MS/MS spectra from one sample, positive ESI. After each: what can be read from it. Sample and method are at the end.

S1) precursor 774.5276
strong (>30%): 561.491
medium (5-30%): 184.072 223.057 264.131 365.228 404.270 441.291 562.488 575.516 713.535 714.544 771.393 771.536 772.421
Probably PS 35:2, C41H76NO10P, as [M+H]+. Estimated probability 0.75. Eluted at 10.4 min.
Peak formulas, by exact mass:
  365.228 C28H29+
  561.491 C39H63NO+•
  575.516 C34H72O4P+

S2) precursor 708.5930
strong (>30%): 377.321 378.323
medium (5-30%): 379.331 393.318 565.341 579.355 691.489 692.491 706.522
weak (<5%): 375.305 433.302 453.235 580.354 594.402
Ion formula probably C46H78NO4+. This scan alone may not settle the call. Estimated probability 0.77. Eluted at 10.4 min.
Peak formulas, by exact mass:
  375.305 C28H39+
  377.321 C28H41+

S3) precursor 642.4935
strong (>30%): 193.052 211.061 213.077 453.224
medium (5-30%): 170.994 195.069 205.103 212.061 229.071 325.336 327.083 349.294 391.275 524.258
Ion formula probably C36H68NO8+. This ion alone may not settle the call. Eluted at 10.4 min.

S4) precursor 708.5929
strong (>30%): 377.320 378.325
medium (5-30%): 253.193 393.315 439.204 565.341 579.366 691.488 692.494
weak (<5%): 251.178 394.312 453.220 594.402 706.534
Ion formula probably C46H78NO4+. This scan alone may not settle the call. Estimated probability 0.77. Eluted at 10.4 min.
Peak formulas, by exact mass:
  377.320 C28H41+
  393.315 C28H41O+

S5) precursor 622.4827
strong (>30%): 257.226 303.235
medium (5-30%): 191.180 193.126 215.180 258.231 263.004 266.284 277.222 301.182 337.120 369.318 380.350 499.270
Ion formula probably C40H64NO4+. This scan alone may not settle the call. Eluted at 10.5 min.

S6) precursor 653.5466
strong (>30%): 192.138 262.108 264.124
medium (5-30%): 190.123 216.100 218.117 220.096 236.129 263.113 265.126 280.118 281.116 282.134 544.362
Ion formula probably C38H73N2O6+. This ion alone may not settle the call. Estimated probability 0.60. Eluted at 10.5 min.
Peak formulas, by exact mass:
  190.123 C12H16NO+
  192.138 C12H18NO+
  218.117 C13H16NO2+
  220.096 C12H14NO3+
  236.129 C13H18NO3+
  262.108 C14H16NO4+
  280.118 C14H18NO5+
  282.134 C14H20NO5+

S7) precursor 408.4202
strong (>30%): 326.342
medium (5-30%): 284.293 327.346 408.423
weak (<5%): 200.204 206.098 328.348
Ion formula probably C27H54NO+. This scan alone may not settle the call. Estimated probability 0.79. Eluted at 10.5 min.
Peak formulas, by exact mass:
  326.342 C21H44NO+
  408.423 precursor

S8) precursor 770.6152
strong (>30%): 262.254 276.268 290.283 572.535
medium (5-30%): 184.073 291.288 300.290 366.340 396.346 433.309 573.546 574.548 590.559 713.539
Ion formula probably C44H84NO9+. Estimated probability 0.75. Eluted at 10.5 min.
Peak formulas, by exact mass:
  184.073 C9H12O4+•
  262.254 C18H32N+
  276.268 C19H34N+
  290.283 C20H36N+
  300.290 C18H38NO2+
  396.346 C24H46NO3+
  573.546 C35H73O5+
  574.548 C42H70+•

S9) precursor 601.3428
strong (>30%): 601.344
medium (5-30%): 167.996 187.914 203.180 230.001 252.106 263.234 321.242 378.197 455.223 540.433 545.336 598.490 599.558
Ion formula probably C36H51NaO4P+. This ion alone may not settle the call. Eluted at 10.5 min.

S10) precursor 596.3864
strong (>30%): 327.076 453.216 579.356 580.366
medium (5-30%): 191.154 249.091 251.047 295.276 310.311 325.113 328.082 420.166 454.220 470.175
Ion formula probably C36H55NO4P+. This ion alone may not settle the call. Eluted at 10.6 min.

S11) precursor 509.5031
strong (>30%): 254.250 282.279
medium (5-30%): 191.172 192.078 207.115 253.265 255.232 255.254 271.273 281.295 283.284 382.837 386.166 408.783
Ion formula probably C32H65N2O2+. This scan alone may not settle the call. Eluted at 10.6 min.

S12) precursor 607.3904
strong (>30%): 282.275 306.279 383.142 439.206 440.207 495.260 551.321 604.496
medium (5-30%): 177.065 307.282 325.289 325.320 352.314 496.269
Ion formula probably C38H56O4P+. This scan alone may not settle the call. Much of the strong signal is not assigned to this ion. Eluted at 10.6 min.

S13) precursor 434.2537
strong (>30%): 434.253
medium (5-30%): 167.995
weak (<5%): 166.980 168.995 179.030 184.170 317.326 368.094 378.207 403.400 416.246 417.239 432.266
Ion formula probably C24H36NO6+. This scan alone may not settle the call. Eluted at 10.7 min.

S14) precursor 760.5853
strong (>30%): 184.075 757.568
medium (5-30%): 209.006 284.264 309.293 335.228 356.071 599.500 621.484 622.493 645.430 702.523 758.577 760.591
Ion C42H83NO8P+, likely [M+H]+ of C42H82NO8P; structure open. Class: Glycerophospholipids. Estimated probability 0.83. Eluted at 10.7 min.
Peak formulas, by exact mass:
  184.075 C12H10NO+
  599.500 C39H67O4+
  621.484 C34H70O7P+
  760.591 precursor

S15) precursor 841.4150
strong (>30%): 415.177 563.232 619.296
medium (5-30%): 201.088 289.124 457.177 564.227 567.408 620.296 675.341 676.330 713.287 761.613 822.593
Ion formula probably C49H61O12+. This scan alone may not settle the call. Eluted at 10.8 min.

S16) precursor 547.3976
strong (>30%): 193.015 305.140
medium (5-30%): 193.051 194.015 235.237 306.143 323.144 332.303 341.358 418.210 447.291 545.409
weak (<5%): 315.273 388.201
The ion is C33H55O6+. This scan alone may not settle the call. Eluted at 10.8 min.

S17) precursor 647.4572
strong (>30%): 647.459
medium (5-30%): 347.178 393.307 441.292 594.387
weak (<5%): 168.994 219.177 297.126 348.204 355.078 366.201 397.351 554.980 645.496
The ion is C42H64O3P+. This scan alone may not settle the call. Eluted at 10.8 min.

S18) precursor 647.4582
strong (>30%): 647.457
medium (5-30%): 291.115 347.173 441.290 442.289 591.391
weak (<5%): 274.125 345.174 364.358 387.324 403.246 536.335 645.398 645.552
The ion is C42H64O3P+. This scan alone may not settle the call. Eluted at 10.9 min.

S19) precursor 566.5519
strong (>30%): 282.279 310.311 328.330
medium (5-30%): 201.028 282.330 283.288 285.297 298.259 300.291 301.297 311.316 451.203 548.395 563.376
The ion is C36H72NO3+. This scan alone may not settle the call. Estimated probability 0.92. Eluted at 10.9 min.
Peak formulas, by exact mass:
  282.279 C18H36NO+
  310.311 C20H40NO+

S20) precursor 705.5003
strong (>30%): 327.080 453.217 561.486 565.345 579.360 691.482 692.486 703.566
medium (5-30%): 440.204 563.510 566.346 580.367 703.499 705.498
Ion formula probably C45H70O4P+. This scan alone may not settle the call. Estimated probability 0.77. Eluted at 10.9 min.
Peak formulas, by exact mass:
  453.217 C27H34O4P+
  565.345 C35H50O4P+
  579.360 C36H52O4P+
  580.367 C36H53O4P+•
  691.482 C44H68O4P+
  705.498 precursor
Chance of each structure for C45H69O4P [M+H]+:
  tris(2-nonylphenyl) phosphate, CCCCCCCCCc1ccccc1OP(=O)(Oc1ccccc1CCCCCCCCC)Oc1ccccc1CCCCCCCCC, p=15%
  tris(4-nonylphenyl) phosphate, CCCCCCCCCc1ccc(OP(=O)(Oc2ccc(CCCCCCCCC)cc2)Oc2ccc(CCCCCCCCC)cc2)cc1, p=4%
  none of these, p=81%

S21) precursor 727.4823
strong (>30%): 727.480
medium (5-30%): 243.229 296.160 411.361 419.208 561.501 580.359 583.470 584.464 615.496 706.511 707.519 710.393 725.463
Unknown. Eluted at 10.9 min.

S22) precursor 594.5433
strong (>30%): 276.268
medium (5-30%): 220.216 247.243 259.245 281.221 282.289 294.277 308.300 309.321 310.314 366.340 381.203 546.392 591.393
Ion formula probably C37H72NO4+. Estimated probability 0.60. Eluted at 10.9 min.
Peak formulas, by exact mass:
  276.268 C19H34N+

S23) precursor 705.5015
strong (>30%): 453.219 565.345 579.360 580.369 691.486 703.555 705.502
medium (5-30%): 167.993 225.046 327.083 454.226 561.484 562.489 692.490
Ion formula probably C45H70O4P+. This scan alone may not settle the call. Estimated probability 0.72. Eluted at 11.0 min.
Peak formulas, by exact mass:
  453.219 C27H34O4P+
  454.226 C27H35O4P+•
  565.345 C35H50O4P+
  579.360 C36H52O4P+
  580.369 C36H53O4P+•
  691.486 C44H68O4P+
  705.502 precursor
Chance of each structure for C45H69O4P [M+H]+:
  tris(2-nonylphenyl) phosphate, CCCCCCCCCc1ccccc1OP(=O)(Oc1ccccc1CCCCCCCCC)Oc1ccccc1CCCCCCCCC, p=13%
  tris(4-nonylphenyl) phosphate, CCCCCCCCCc1ccc(OP(=O)(Oc2ccc(CCCCCCCCC)cc2)Oc2ccc(CCCCCCCCC)cc2)cc1, p=3%
  none of these, p=84%

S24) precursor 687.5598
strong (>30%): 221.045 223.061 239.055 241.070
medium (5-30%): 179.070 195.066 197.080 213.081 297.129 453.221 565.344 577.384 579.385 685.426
Ion formula probably C39H76NO8+. What was isolated is the M+1 isotope of that ion. Estimated probability 0.71. Eluted at 11.0 min.

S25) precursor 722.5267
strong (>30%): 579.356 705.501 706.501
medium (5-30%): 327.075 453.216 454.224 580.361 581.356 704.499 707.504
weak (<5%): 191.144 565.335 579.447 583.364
Ion formula probably C45H73NO4P+. This ion alone may not settle the call. Eluted at 11.0 min.

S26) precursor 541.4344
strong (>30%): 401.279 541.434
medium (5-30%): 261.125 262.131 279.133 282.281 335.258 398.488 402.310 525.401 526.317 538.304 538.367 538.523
Ion formula probably C30H63NaO4P+. Eluted at 11.1 min.

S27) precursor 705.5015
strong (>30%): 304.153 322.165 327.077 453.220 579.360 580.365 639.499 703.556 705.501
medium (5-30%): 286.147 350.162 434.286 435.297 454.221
Ion formula probably C45H70O4P+. This scan alone may not settle the call. Estimated probability 0.70. Eluted at 11.2 min.
Peak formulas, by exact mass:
  327.077 C18H16O4P+
  350.162 C19H27O4P+•
  453.220 C27H34O4P+
  579.360 C36H52O4P+
  705.501 precursor
Chance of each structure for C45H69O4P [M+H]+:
  tris(4-nonylphenyl) phosphate, CCCCCCCCCc1ccc(OP(=O)(Oc2ccc(CCCCCCCCC)cc2)Oc2ccc(CCCCCCCCC)cc2)cc1, p=5%
  tris(2-nonylphenyl) phosphate, CCCCCCCCCc1ccccc1OP(=O)(Oc1ccccc1CCCCCCCCC)Oc1ccccc1CCCCCCCCC, p=5%
  none of these, p=90%

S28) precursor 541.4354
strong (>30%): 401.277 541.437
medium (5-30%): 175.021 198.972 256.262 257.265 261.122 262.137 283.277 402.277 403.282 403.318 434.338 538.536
Ion formula probably C30H63NaO4P+. Eluted at 11.2 min.

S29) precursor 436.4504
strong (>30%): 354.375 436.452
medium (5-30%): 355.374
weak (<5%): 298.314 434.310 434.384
The ion is C29H58NO+. This scan alone may not settle the call. Eluted at 11.2 min.

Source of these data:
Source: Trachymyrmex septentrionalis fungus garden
Mass spectrometer: maXis
Run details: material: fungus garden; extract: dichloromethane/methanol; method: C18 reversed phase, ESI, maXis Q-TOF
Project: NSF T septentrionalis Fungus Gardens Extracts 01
